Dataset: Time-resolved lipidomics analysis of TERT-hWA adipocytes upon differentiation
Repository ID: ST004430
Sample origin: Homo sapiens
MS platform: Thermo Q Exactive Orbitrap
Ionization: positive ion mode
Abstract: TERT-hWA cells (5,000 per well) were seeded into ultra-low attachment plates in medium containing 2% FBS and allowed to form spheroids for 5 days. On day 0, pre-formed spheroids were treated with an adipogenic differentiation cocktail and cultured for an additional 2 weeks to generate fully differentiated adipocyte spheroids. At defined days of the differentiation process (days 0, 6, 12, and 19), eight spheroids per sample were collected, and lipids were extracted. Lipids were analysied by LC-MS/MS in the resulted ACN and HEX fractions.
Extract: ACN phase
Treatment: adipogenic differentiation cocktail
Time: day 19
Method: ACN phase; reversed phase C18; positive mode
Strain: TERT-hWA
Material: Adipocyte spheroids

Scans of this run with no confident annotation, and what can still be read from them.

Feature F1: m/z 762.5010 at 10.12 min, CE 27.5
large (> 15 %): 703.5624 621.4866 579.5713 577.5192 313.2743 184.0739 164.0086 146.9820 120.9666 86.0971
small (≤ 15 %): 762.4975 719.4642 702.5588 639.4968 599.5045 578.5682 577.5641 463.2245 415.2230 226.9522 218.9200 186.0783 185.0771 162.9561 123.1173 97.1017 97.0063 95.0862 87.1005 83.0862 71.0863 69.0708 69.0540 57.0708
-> By mass alone: 97.1017 C7H13+, 95.0862 C7H11+, 86.0971 C5H12N+, 83.0862 C6H11+. No formula scored well. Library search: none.

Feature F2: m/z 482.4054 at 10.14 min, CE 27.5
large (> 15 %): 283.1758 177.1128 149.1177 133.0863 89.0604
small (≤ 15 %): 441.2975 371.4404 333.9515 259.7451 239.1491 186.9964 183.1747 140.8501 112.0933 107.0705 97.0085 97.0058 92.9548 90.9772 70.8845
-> Likely formula C25H52O7 ([M+NH4]+, ion C25H56NO7+). Class: Organooxygen compounds. (p = 0.89).
Structure candidates for C25H52O7 [M+NH4]+, most likely first: 0.27 CCCCCCCCCCCCCOCCOCCOCCOCCOCCOCCO | 0.08 CCCCCCCCCCCC(C)OCCOCCOCCOCCOCCOCCO (in silico) | 0.65 something else
Peaks: m/z 107.0705 C4H11O3+ | m/z 149.1177 C7H17O3+ | m/z 183.1747 C12H23O+ | m/z 239.1491 C10H23O6+ | m/z 283.1758 C12H27O7+

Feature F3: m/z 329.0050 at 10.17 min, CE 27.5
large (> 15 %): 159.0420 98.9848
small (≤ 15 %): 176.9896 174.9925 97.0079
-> Ion formula probably C9H19Cl3O4P+. What was isolated is the M+2 isotope of that ion.

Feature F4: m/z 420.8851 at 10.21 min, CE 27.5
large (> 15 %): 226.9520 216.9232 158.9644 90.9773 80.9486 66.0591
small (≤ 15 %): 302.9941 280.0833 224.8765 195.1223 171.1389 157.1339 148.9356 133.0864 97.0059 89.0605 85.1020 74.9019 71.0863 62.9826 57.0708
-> Likely inorganic or metal-containing ion. (p = 0.80)

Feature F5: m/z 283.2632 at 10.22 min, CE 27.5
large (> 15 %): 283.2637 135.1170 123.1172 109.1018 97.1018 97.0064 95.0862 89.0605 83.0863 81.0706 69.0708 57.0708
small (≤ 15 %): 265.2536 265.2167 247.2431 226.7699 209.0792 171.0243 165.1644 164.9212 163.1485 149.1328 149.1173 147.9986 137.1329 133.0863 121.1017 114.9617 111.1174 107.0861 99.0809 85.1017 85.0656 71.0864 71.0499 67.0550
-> Likely formula C18H34O2 ([M+H]+, ion C18H35O2+). (p = 0.78).
Peaks: m/z 57.0708 C4H9+ | m/z 67.0550 C5H7+ | m/z 69.0708 C5H9+ | m/z 71.0499 C4H7O+ | m/z 71.0864 C5H11+ | m/z 81.0706 C6H9+ | m/z 83.0863 C6H11+ | m/z 85.0656 C5H9O+ | m/z 85.1017 C6H13+ | m/z 95.0862 C7H11+ | m/z 97.1018 C7H13+ | m/z 99.0809 C6H11O+ | m/z 107.0861 C8H11+ | m/z 109.1018 C8H13+ | m/z 111.1174 C8H15+ | m/z 121.1017 C9H13+ | m/z 123.1172 C9H15+ | m/z 135.1170 C10H15+ | m/z 137.1329 C10H17+ | m/z 149.1328 C11H17+ | m/z 165.1644 C12H21+ | m/z 247.2431 C18H31+ loss of 2 H2O | m/z 265.2536 C18H33O+ loss of H2O | m/z 283.2637 precursor

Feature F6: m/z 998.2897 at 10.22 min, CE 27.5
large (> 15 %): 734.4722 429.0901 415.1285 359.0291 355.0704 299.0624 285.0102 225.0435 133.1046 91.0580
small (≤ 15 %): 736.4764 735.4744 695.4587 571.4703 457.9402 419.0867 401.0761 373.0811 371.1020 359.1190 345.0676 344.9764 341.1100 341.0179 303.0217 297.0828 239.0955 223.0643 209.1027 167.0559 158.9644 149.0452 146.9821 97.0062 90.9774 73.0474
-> Likely siloxane background ion. (p = 0.95)

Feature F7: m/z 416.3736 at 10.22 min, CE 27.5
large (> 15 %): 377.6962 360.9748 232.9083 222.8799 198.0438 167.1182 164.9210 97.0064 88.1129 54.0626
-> Ion formula probably C24H50NO4+. A better scan would help confirm this. Much of the strong signal is not assigned to this ion.

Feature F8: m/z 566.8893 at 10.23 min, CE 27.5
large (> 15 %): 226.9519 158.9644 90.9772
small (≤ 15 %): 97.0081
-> Likely inorganic or metal-containing ion. (p = 0.80)

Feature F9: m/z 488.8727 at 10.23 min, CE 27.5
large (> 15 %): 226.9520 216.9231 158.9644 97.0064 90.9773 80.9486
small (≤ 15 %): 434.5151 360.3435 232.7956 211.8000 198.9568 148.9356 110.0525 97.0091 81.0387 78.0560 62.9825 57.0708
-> Likely inorganic or metal-containing ion. (p = 0.80)

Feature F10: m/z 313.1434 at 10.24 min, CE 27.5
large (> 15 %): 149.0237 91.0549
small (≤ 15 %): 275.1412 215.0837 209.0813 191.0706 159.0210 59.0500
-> [M+H]+ of C19H20O4; probably Benzyl butyl phthalate, CCCCOC(=O)c1ccccc1C(=O)OCc1ccccc1 or a near isomer. Class: Benzene and substituted derivatives. (p = 0.83).
Structure candidates for C19H20O4 [M+H]+, most likely first: 0.83 Benzyl butyl phthalate, CCCCOC(=O)c1ccccc1C(=O)OCc1ccccc1 | 0.17 something else
Peaks: m/z 91.0549 C7H7+ | m/z 149.0237 C8H5O3+ | m/z 191.0706 C11H11O3+ | m/z 209.0813 C11H13O4+

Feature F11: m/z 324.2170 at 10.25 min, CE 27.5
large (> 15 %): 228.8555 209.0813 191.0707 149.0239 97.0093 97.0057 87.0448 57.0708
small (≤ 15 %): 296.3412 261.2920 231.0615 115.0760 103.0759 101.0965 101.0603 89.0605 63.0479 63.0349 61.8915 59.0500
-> Likely formula C18H26O4 ([M+NH4]+, ion C18H30NO4+). Class: Benzene and substituted derivatives. (p = 0.84).
Structure candidates for C18H26O4 [M+NH4]+, most likely first: 0.12 2-O-heptyl 1-O-propyl benzene-1,2-dicarboxylate, CCCCCCCOC(=O)c1ccccc1C(=O)OCCC | 0.06 2-O-heptan-2-yl 1-O-propyl benzene-1,2-dicarboxylate, CCCCCC(C)OC(=O)c1ccccc1C(=O)OCCC | 0.04 CCCOC(=O)c1ccccc1C(=O)OC(C(C)C)C(C)C | 0.04 2-O-heptan-3-yl 1-O-propyl benzene-1,2-dicarboxylate, CCCCC(CC)OC(=O)c1ccccc1C(=O)OCCC | 0.03 CCCOC(=O)c1ccccc1C(=O)OC(C)CCC(C)C | 0.71 something else
Peaks: m/z 57.0708 C4H9+ | m/z 59.0500 C3H7O+ | m/z 87.0448 C4H7O2+ | m/z 101.0603 C5H9O2+ | m/z 101.0965 C6H13O+ | m/z 103.0759 C5H11O2+ | m/z 115.0760 C6H11O2+ | m/z 149.0239 C8H5O3+ | m/z 209.0813 C11H13O4+

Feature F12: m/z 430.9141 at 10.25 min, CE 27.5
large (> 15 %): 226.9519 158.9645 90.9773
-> Probably not a sample metabolite as such: salt cluster ion, C6H6O12Na7+. (p = 0.84)

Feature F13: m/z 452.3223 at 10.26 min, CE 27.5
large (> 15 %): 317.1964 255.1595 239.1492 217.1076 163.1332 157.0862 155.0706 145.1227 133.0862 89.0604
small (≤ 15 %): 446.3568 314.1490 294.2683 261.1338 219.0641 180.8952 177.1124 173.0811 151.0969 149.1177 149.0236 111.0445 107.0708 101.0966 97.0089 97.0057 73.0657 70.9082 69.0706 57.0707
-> [M+NH4]+ of C22H42O8, probably Bis[2-(2-butoxyethoxy)ethyl] hexandioate, CCCCOCCOCCOC(=O)CCCCC(=O)OCCOCCOCCCC. (p = 0.72).
Structure candidates for C22H42O8 [M+NH4]+, most likely first: 0.72 Bis[2-(2-butoxyethoxy)ethyl] hexandioate, CCCCOCCOCCOC(=O)CCCCC(=O)OCCOCCOCCCC | 0.28 something else
Peaks: m/z 57.0707 C4H9+ (piece *CCCC) | m/z 69.0706 C5H9+ | m/z 73.0657 C4H9O+ (piece *OCCCC) | m/z 89.0604 C4H9O2+ | m/z 101.0966 C6H13O+ (piece *CCOCCCC) | m/z 107.0708 C4H11O3+ | m/z 111.0445 C6H7O2+ | m/z 133.0862 C6H13O3+ | m/z 145.1227 C8H17O2+ (piece *CCOCCOCCCC) | m/z 149.0236 C8H5O3+ | m/z 149.1177 C7H17O3+ | m/z 151.0969 C6H15O4+ | m/z 155.0706 C8H11O3+ | m/z 157.0862 C8H13O3+ | m/z 163.1332 C8H19O3+ (piece *OCCOCCOCCCC) | m/z 173.0811 C8H13O4+ | m/z 177.1124 C8H17O4+ | m/z 217.1076 C10H17O5+ | m/z 239.1492 C10H23O6+

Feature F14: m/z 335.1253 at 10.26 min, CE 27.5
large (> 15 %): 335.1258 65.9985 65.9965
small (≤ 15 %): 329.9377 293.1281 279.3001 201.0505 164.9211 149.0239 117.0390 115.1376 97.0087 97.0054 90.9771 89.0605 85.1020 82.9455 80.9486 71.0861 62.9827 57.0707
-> Composition C19H20NaO4+; not identified further. This ion alone may not settle the call.

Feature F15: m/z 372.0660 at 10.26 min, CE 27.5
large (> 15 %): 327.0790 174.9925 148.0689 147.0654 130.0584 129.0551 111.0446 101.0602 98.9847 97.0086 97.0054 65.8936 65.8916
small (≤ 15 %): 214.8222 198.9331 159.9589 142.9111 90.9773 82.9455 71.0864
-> By mass alone: 147.0654 C6H11O4+, 129.0551 C6H9O3+, 111.0446 C6H7O2+, 101.0602 C5H9O2+. No formula scored well. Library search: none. The spectrum may be mixed.

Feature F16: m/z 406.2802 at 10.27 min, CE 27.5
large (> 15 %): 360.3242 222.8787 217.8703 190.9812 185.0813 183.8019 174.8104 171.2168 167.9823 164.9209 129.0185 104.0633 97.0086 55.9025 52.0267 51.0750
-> Ion formula probably C20H40NO7+. The call may need more than this one scan. Much of the strong signal is not assigned to this ion.
